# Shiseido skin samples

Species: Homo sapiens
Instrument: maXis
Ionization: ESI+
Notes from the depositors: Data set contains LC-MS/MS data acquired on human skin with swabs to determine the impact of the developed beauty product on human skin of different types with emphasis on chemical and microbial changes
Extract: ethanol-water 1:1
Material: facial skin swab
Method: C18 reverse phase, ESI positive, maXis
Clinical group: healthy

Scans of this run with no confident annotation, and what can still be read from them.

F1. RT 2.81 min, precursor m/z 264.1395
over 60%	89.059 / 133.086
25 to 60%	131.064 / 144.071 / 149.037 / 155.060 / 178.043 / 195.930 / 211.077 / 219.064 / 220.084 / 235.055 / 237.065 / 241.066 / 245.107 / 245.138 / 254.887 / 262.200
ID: Fragments with one fitting formula: 89.059 C4H9O2+. Often a marker: 89.059 (polyethylene glycol unit); isomers are possible.

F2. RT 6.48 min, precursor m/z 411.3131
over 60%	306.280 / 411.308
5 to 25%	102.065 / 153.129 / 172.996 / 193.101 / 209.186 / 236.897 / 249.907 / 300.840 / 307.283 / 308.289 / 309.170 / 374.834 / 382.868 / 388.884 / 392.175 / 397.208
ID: Fragments with one fitting formula: 153.129 C10H17O+.

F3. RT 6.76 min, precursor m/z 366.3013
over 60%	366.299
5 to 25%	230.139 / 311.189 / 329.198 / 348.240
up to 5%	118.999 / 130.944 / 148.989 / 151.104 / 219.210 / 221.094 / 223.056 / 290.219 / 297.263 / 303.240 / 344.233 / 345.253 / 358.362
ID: Tentative composition C20H41NNaO3+. Another ion of the same compound would help confirm this.

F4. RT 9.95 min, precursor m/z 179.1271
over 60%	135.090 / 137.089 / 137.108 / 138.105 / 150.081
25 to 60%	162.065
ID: Tentative composition C9H15N4+. Another ion of the same compound would help confirm this. Confidence 0.56.
Fragment ions: 135.090 C8H11N2+ (loss of CH4N2); 137.108 C8H13N2+ (loss of CH2N2); 138.105 C7H12N3+ (loss of C2H3N)
